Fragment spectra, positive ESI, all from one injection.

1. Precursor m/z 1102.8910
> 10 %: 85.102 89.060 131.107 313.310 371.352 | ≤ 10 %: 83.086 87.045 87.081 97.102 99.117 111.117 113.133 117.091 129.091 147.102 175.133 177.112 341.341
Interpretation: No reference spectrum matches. No formula scored well. Fragments with one fitting formula: 131.107 C7H15O2+, 117.091 C6H13O2+, 111.117 C8H15+, 97.102 C7H13+, 89.060 C4H9O2+, 87.045 C4H7O2+, 85.102 C6H13+, 83.086 C6H11+. tR 11.6 min.

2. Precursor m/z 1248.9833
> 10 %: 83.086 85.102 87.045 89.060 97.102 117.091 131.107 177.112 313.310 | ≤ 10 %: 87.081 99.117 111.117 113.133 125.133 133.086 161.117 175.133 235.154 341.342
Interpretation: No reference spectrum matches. No formula scored well. Fragments with one fitting formula: 133.086 C6H13O3+, 131.107 C7H15O2+, 117.091 C6H13O2+, 111.117 C8H15+, 97.102 C7H13+, 89.060 C4H9O2+, 87.045 C4H7O2+, 85.102 C6H13+, 83.086 C6H11+. tR 11.6 min.

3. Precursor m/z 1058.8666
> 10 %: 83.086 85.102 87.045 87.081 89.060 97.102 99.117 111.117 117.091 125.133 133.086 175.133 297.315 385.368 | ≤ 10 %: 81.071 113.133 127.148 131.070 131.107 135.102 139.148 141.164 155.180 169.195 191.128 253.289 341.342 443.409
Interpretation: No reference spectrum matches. No formula scored well. Fragments with one fitting formula: 155.180 C11H23+, 139.148 C10H19+, 135.102 C6H15O3+, 133.086 C6H13O3+, 127.148 C9H19+, 125.133 C9H17+, 117.091 C6H13O2+, 113.133 C8H17+, 111.117 C8H15+, 99.117 C7H15+, 97.102 C7H13+, 89.060 C4H9O2+, 87.081 C5H11O+, 87.045 C4H7O2+, 85.102 C6H13+, 83.086 C6H11+, 81.071 C6H9+. tR 11.6 min.

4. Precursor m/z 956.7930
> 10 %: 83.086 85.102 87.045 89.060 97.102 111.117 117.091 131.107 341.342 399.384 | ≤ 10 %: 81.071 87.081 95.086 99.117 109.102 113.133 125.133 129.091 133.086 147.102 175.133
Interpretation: Best ion formula, uncertain: C52H110NO13+. Confidence 0.53. tR 11.6 min.
Peak assignments: 399.384 C25H51O3+; 341.342 C22H45O2+; 147.102 C7H15O3+; 131.107 C7H15O2+; 125.133 C9H17+; 117.091 C6H13O2+; 111.117 C8H15+; 99.117 C7H15+; 97.102 C7H13+; 95.086 C7H11+; 87.045 C4H7O2+; 85.102 C6H13+; 83.086 C6H11+; 81.071 C6H9+

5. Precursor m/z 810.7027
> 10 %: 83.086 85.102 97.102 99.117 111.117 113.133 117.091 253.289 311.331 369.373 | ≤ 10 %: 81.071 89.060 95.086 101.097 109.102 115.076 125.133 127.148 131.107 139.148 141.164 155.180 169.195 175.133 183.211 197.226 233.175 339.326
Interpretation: Likely formula C45H92O10 ([M+NH4]+, ion C45H96NO10+). Confidence 0.87. tR 11.6 min.
Structure candidates for C45H92O10 [M+NH4]+, most likely first: CCCCCCCCCCCCCCCCCCOCC(C)OCC(C)OCC(C)OCC(C)OCC(C)OCC(C)OCC(C)OCC(C)OCC(C)O (in silico) (0.15); CCCCCCCCCCCCCCCCCCOC(C)COC(C)COC(C)COC(C)COC(C)COC(C)COC(C)COC(C)COC(C)CO (0.08); something else (0.77)
Peak assignments: 369.373 C24H49O2+; 311.331 C21H43O+; 253.289 C18H37+; 183.211 C13H27+; 175.133 C9H19O3+; 169.195 C12H25+; 155.180 C11H23+; 141.164 C10H21+; 127.148 C9H19+; 125.133 C9H17+; 117.091 C6H13O2+; 113.133 C8H17+; 111.117 C8H15+; 101.097 C6H13O+; 99.117 C7H15+; 97.102 C7H13+; 85.102 C6H13+; 83.086 C6H11+; 81.071 C6H9+

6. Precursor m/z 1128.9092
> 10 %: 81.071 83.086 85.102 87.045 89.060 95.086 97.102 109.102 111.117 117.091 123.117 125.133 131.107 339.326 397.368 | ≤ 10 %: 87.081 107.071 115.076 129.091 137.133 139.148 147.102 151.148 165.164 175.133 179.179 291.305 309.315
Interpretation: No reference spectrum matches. No formula scored well. Fragments with one fitting formula: 147.102 C7H15O3+, 137.133 C10H17+, 131.107 C7H15O2+, 129.091 C7H13O2+, 125.133 C9H17+, 123.117 C9H15+, 117.091 C6H13O2+, 111.117 C8H15+, 109.102 C8H13+, 97.102 C7H13+, 95.086 C7H11+, 89.060 C4H9O2+, 87.045 C4H7O2+, 85.102 C6H13+, 83.086 C6H11+, 81.071 C6H9+. tR 11.6 min.

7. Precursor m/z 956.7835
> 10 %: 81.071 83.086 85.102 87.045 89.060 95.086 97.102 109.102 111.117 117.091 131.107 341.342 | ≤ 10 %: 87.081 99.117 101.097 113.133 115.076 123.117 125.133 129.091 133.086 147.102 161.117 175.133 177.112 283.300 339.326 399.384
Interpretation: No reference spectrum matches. No formula scored well. Fragments with one fitting formula: 133.086 C6H13O3+, 131.107 C7H15O2+, 125.133 C9H17+, 117.091 C6H13O2+, 111.117 C8H15+, 109.102 C8H13+, 97.102 C7H13+, 95.086 C7H11+, 89.060 C4H9O2+, 87.045 C4H7O2+, 85.102 C6H13+, 83.086 C6H11+, 81.071 C6H9+. tR 11.6 min.

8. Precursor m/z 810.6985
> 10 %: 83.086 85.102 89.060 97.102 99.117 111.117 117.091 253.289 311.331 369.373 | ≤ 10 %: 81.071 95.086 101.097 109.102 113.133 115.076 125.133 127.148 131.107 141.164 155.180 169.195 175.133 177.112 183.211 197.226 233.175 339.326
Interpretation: Likely formula C45H92O10 ([M+NH4]+, ion C45H96NO10+). Confidence 0.86. tR 11.6 min.
Structure candidates for C45H92O10 [M+NH4]+, most likely first: CCCCCCCCCCCCCCCCCCOCC(C)OCC(C)OCC(C)OCC(C)OCC(C)OCC(C)OCC(C)OCC(C)OCC(C)O (in silico) (0.15); CCCCCCCCCCCCCCCCCCOC(C)COC(C)COC(C)COC(C)COC(C)COC(C)COC(C)COC(C)COC(C)CO (0.08); something else (0.77)
Peak assignments: 369.373 C24H49O2+; 339.326 C22H43O2+; 311.331 C21H43O+; 253.289 C18H37+; 183.211 C13H27+; 175.133 C9H19O3+; 169.195 C12H25+; 155.180 C11H23+; 141.164 C10H21+; 131.107 C7H15O2+; 127.148 C9H19+; 125.133 C9H17+; 117.091 C6H13O2+; 113.133 C8H17+; 111.117 C8H15+; 109.102 C8H13+; 101.097 C6H13O+; 99.117 C7H15+; 97.102 C7H13+; 95.086 C7H11+; 85.102 C6H13+; 83.086 C6H11+; 81.071 C6H9+

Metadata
Sample origin: Mus musculus
Instrument: Q Exactive
Study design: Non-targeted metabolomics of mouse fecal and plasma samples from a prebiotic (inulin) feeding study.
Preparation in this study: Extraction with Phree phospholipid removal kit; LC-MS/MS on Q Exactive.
Extract: Phree phospholipid removal kit
Material: feces
Treatment: inulin prebiotic
Data set: Plasma and Fecal Samples
Keywords: metabolomics, plasma
